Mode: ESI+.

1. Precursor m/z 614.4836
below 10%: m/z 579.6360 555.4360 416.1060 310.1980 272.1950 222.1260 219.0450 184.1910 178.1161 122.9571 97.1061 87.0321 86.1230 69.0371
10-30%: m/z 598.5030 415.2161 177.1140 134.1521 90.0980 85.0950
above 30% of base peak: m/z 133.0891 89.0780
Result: Ion formula probably C31H68NO10+. Much of the strong signal is not assigned to this ion. RT = 15.7 min

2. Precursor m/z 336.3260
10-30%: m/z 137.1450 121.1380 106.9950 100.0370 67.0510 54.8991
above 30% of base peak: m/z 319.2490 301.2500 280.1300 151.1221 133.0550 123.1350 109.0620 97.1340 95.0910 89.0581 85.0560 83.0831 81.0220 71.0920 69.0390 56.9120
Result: Unassigned. RT = 15.7 min

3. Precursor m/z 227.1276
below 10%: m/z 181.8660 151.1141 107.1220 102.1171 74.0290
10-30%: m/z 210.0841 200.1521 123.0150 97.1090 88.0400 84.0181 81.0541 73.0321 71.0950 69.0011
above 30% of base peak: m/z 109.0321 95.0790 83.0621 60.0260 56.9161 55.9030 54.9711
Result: Ion formula C12H19O4+; adduct and structure open. This scan alone may not settle the call. Much of the strong signal is not assigned to this ion. RT = 15.7 min

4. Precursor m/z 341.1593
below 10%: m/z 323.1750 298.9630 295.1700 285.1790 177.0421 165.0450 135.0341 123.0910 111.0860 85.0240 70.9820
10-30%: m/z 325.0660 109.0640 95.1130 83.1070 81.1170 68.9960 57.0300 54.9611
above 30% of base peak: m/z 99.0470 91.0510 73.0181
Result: Ion formula probably C17H25O7+. Much of the strong signal is not assigned to this ion. RT = 15.7 min

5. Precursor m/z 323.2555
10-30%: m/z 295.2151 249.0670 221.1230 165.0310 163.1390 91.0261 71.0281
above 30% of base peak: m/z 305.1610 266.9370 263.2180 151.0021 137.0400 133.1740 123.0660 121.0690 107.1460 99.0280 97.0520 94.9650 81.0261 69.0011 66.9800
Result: Unknown. RT = 15.7 min

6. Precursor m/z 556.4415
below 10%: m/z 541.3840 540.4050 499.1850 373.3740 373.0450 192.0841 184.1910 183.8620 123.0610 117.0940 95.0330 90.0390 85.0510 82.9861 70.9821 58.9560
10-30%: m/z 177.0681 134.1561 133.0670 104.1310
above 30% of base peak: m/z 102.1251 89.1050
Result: Ion formula C28H62NO9+; adduct and structure open. This scan alone may not settle the call. Much of the strong signal is not assigned to this ion. RT = 15.7 min

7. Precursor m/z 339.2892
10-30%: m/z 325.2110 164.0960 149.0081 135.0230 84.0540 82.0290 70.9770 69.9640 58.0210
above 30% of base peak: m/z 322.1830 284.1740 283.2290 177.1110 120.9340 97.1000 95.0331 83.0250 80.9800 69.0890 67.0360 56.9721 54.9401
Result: Ion formula C21H39O3+; adduct and structure open. This scan alone may not settle the call. Much of the strong signal is not assigned to this ion. RT = 15.7 min

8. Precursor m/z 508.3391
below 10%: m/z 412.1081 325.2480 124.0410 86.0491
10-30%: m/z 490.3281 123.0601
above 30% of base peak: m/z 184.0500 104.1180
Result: Ion formula probably C25H51NO7P+. This scan alone may not settle the call. RT = 15.8 min

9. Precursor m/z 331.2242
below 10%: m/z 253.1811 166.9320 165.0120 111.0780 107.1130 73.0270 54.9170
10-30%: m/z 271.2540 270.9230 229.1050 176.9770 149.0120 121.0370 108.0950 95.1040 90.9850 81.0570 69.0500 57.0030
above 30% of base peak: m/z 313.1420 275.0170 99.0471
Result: Ion formula C19H32NaO3+; adduct and structure open. Another ion of the same compound would help confirm this. RT = 15.8 min

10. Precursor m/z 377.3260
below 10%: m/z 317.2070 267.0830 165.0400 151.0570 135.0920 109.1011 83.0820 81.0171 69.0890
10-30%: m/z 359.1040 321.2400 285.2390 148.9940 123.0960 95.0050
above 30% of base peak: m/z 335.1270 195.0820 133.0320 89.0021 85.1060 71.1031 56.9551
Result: Ion formula C21H45O5+; adduct and structure open. This scan alone may not settle the call. RT = 15.8 min

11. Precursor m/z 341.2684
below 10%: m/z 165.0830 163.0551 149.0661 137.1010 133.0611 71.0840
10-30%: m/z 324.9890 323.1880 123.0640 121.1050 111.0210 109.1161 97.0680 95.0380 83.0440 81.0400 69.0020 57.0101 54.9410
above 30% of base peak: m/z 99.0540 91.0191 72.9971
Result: Ion formula probably C20H37O4+. This scan alone may not settle the call. Much of the strong signal is not assigned to this ion. RT = 15.8 min

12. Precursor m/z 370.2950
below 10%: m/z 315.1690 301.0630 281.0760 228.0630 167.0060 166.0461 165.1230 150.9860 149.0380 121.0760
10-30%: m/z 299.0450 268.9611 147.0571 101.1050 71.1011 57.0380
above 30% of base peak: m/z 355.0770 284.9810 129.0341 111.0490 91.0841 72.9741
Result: Ion formula C21H40NO4+; adduct and structure open. This scan alone may not settle the call. Much of the strong signal is not assigned to this ion. RT = 15.8 min

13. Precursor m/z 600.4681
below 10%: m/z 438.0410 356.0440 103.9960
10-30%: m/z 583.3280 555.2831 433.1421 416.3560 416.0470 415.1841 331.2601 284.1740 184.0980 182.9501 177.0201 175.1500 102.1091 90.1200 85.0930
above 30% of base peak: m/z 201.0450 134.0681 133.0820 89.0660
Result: Ion formula C30H66NO10+; adduct and structure open. This scan alone may not settle the call. Much of the strong signal is not assigned to this ion. RT = 15.8 min

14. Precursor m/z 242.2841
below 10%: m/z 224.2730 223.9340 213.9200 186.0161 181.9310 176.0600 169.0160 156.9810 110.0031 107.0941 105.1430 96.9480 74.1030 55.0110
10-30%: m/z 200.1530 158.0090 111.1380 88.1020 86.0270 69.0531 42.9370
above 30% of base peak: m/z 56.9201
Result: Ion formula probably C16H36N+. RT = 15.8 min

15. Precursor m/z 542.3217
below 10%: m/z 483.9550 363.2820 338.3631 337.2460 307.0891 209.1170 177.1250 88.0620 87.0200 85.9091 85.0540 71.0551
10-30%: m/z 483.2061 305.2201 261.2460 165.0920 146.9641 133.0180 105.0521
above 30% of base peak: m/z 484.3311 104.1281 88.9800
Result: Ion formula C26H50NNaO7P+; adduct and structure open. This scan alone may not settle the call. RT = 15.8 min

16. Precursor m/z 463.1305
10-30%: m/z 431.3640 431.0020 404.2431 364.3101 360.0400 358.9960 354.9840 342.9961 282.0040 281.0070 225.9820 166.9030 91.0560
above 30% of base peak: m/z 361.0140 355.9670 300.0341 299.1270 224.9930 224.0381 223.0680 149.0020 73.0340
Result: Ion formula probably C23H22F3N2O3S+. This scan alone may not settle the call. Confidence 0.88. RT = 15.8 min.
Annotated peaks: m/z 91.0560 C4H8FO+; m/z 281.0070 C13H7F2O3S+ (loss of C10H15FN2); m/z 300.0341 C15H6F2N2O3+•; m/z 361.0140 C18H8F3O3S+ (loss of C5H14N2)

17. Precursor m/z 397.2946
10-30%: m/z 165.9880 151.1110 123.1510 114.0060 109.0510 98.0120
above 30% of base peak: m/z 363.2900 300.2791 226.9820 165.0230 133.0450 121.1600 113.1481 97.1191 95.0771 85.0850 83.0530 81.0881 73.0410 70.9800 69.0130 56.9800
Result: Ion formula C23H41O5+; adduct and structure open. This scan alone may not settle the call. Much of the strong signal is not assigned to this ion. RT = 15.8 min

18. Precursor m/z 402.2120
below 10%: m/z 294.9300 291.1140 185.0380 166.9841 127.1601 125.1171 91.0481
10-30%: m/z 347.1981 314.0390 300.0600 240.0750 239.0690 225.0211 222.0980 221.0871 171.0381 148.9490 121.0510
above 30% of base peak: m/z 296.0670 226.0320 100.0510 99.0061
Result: Reads as siloxane background ion. This scan alone may not settle the call. Confidence 0.93. RT = 15.8 min

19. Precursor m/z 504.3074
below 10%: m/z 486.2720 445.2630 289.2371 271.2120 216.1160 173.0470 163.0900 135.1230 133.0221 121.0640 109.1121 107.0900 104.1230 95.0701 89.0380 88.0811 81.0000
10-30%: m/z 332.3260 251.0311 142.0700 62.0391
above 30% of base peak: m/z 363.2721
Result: Ion formula probably C25H47NO7P+. This scan alone may not settle the call. RT = 15.8 min

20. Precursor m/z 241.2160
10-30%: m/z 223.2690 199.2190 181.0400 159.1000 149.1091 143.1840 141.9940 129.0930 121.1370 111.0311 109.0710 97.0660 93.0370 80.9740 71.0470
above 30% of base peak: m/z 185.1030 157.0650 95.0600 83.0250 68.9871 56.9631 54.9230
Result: Ion formula probably C15H29O2+. Another ion of the same compound would help confirm this. RT = 15.8 min

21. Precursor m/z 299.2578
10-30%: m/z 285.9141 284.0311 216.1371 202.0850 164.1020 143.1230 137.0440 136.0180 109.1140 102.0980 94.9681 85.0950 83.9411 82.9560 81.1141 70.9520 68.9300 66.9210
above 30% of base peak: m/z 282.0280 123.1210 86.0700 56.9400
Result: Ion formula probably C18H35O3+. Much of the strong signal is not assigned to this ion. RT = 15.8 min

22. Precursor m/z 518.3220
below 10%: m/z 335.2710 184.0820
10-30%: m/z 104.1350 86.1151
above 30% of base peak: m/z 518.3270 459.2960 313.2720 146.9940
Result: Ion formula probably C24H50NNaO7P+. This scan alone may not settle the call. Much of the strong signal is not assigned to this ion. RT = 15.8 min

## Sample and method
Organism or sample type: Homo sapiens
MS platform: Orbitrap Eclipse
Method: MS/MS in quadrupole linear ion trap
Material: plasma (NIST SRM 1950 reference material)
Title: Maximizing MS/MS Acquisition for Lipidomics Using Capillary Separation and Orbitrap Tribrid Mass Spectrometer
